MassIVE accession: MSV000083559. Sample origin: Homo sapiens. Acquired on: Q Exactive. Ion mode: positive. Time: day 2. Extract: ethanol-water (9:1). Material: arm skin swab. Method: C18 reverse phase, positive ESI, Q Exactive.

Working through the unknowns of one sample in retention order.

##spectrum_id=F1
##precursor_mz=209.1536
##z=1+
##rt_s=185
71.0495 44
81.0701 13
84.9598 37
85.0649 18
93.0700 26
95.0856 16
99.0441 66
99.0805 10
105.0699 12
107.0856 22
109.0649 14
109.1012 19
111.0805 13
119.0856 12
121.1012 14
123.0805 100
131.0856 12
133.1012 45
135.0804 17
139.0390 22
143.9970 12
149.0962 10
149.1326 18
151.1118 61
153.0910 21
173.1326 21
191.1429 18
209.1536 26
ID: C13H21O2+; most likely C13H20O2 as [M+H]+. No structure assigned.
Assigned peaks: 71.0495 C4H7O+; 81.0701 C6H9+; 85.0649 C5H9O+; 93.0700 C7H9+; 95.0856 C7H11+; 99.0441 C5H7O2+; 99.0805 C6H11O+; 105.0699 C8H9+; 107.0856 C8H11+; 109.0649 C7H9O+; 109.1012 C8H13+; 111.0805 C7H11O+ loss of C6H10O; 119.0856 C9H11+ loss of C4H10O2; 131.0856 C10H11+ loss of C3H10O2; 133.1012 C10H13+ loss of C3H8O2; 135.0804 C9H11O+ loss of C4H10O; 149.0962 C10H13O+ loss of C3H8O; 149.1326 C11H17+ loss of C2H4O2; 151.1118 C10H15O+ loss of C3H6O; 153.0910 C9H13O2+ loss of C4H8; 173.1326 C13H17+ loss of 2 H2O; 191.1429 C13H19O+ loss of H2O; 209.1536 C13H21O2+ (precursor)
Possible structures for C13H20O2 [M+H]+ (probability): CC(=O)C=CC12OC1(C)CCCC2(C)C, p=0.11; 3,5,5-trimethyl-4-(3-oxobutyl)cyclohex-2-en-1-one, CC(=O)CCC1C(C)=CC(=O)CC1(C)C, p=0.09; other, p=0.80

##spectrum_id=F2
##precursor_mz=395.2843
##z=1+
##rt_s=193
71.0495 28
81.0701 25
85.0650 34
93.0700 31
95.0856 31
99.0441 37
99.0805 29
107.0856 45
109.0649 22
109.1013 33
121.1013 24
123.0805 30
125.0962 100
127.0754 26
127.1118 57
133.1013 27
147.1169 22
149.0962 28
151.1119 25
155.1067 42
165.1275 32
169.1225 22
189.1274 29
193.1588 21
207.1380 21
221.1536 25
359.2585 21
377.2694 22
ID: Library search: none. No formula scored well. Fragments with one fitting formula: 147.1169 C11H15+, 133.1013 C10H13+, 109.1013 C8H13+, 107.0856 C8H11+, 95.0856 C7H11+, 93.0700 C7H9+, 81.0701 C6H9+.

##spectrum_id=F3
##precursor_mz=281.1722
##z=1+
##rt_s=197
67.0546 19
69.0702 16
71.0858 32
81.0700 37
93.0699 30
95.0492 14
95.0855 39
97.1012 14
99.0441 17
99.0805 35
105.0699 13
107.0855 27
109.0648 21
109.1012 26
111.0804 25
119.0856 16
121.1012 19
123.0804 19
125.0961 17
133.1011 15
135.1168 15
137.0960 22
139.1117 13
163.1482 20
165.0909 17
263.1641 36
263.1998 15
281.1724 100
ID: C14H26NaO4+; most likely C14H26O4 as [M+Na]+. No structure assigned. This scan alone may not settle the call.
Assigned peaks: 67.0546 C5H7+; 69.0702 C5H9+; 71.0858 C5H11+; 81.0700 C6H9+; 93.0699 C7H9+; 95.0492 C6H7O+; 95.0855 C7H11+; 97.1012 C7H13+; 99.0441 C5H7O2+; 99.0805 C6H11O+; 105.0699 C8H9+; 107.0855 C8H11+; 109.0648 C7H9O+; 109.1012 C8H13+; 111.0804 C7H11O+; 119.0856 C9H11+; 133.1011 C10H13+; 135.1168 C10H15+; 137.0960 C9H13O+; 139.1117 C9H15O+; 163.1482 C12H19+; 281.1724 C14H26NaO4+ (precursor)
Possible structures for C14H26O4 [M+Na]+ (probability): Tetradecanedioic acid, O=C(O)CCCCCCCCCCCCC(=O)O, p=0.14; other, p=0.86

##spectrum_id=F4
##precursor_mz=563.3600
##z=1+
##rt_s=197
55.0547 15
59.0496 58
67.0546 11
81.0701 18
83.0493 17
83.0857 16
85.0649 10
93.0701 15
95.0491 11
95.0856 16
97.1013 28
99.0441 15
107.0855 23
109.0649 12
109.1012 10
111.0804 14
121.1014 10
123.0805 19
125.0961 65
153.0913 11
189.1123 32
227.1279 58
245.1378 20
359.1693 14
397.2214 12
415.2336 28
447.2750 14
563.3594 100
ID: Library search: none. Candidate ion formulas, none certain: C32H51O8+, score 0.23. Fragments with one fitting formula: 109.1012 C8H13+, 107.0855 C8H11+, 97.1013 C7H13+, 95.0856 C7H11+, 93.0701 C7H9+, 83.0857 C6H11+, 81.0701 C6H9+, 67.0546 C5H7+, 59.0496 C3H7O+, 55.0547 C4H7+.

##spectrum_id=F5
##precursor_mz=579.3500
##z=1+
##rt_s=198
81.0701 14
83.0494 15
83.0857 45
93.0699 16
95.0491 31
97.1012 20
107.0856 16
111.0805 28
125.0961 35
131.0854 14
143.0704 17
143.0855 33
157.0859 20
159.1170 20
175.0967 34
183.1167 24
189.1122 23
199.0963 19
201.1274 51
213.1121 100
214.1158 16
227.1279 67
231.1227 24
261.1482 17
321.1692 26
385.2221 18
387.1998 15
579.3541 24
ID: Tentative composition C32H51O9+. This scan alone may not settle the call.
Assigned peaks: 81.0701 C6H9+; 83.0494 C5H7O+; 83.0857 C6H11+; 93.0699 C7H9+; 95.0491 C6H7O+; 97.1012 C7H13+; 107.0856 C8H11+; 111.0805 C7H11O+; 131.0854 C10H11+; 143.0704 C7H11O3+; 143.0855 C11H11+; 157.0859 C8H13O3+; 159.1170 C12H15+; 175.0967 C8H15O4+; 183.1167 C14H15+; 189.1122 C9H17O4+; 199.0963 C10H15O4+; 201.1274 C14H17O+; 213.1121 C11H17O4+; 227.1279 C12H19O4+; 231.1227 C11H19O5+; 261.1482 C16H21O3+; 321.1692 C18H25O5+; 385.2221 C20H33O7+; 387.1998 C19H31O8+; 579.3541 C32H51O9+ (precursor)

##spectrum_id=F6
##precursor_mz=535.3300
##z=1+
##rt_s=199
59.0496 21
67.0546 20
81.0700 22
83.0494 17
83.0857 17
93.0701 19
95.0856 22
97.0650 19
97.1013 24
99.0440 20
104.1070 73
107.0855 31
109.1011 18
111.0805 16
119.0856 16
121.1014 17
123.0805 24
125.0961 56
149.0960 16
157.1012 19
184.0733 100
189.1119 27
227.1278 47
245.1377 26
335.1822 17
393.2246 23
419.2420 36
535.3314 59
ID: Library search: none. No formula scored well. Fragments with one fitting formula: 157.1012 C12H13+, 119.0856 C9H11+, 109.1011 C8H13+, 107.0855 C8H11+, 104.1070 C5H14NO+, 97.1013 C7H13+, 95.0856 C7H11+, 93.0701 C7H9+, 83.0857 C6H11+, 81.0700 C6H9+, 67.0546 C5H7+, 59.0496 C3H7O+. Possible markers: 104.1070 (choline).

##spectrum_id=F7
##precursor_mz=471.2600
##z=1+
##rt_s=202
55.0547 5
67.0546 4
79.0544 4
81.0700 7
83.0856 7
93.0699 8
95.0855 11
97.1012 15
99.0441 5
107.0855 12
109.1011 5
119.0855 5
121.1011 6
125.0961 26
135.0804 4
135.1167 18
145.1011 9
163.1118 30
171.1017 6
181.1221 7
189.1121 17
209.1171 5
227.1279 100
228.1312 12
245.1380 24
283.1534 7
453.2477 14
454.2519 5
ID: C24H39O9+; most likely C24H38O9 as [M+H]+. No structure assigned.
Assigned peaks: 55.0547 C4H7+; 67.0546 C5H7+; 79.0544 C6H7+; 81.0700 C6H9+; 83.0856 C6H11+; 93.0699 C7H9+; 95.0855 C7H11+; 97.1012 C7H13+; 99.0441 C5H7O2+; 107.0855 C8H11+; 109.1011 C8H13+; 119.0855 C9H11+; 135.0804 C9H11O+; 135.1167 C10H15+; 145.1011 C11H13+; 163.1118 C11H15O+; 171.1017 C9H15O3+; 181.1221 C11H17O2+; 189.1121 C9H17O4+; 209.1171 C12H17O3+; 227.1279 C12H19O4+; 245.1380 C12H21O5+; 283.1534 C15H23O5+; 453.2477 C24H37O8+ loss of H2O

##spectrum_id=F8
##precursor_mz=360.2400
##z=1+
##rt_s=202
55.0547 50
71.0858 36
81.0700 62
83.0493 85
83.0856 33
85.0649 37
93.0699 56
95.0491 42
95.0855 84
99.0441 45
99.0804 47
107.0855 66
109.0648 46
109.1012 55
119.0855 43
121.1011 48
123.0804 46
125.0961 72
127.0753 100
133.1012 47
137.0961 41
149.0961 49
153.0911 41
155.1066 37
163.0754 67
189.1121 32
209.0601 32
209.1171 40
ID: C18H34NO6+; most likely C18H30O6 as [M+NH4]+. No structure assigned. This scan alone may not settle the call.
Assigned peaks: 55.0547 C4H7+; 71.0858 C5H11+; 81.0700 C6H9+; 83.0493 C5H7O+; 83.0856 C6H11+; 85.0649 C5H9O+; 93.0699 C7H9+; 95.0491 C6H7O+; 95.0855 C7H11+; 99.0441 C5H7O2+; 99.0804 C6H11O+; 107.0855 C8H11+; 109.0648 C7H9O+; 109.1012 C8H13+; 119.0855 C9H11+; 127.0753 C7H11O2+; 133.1012 C10H13+; 137.0961 C9H13O+; 149.0961 C10H13O+; 153.0911 C9H13O2+; 155.1066 C9H15O2+; 163.0754 C10H11O2+; 189.1121 C9H17O4+
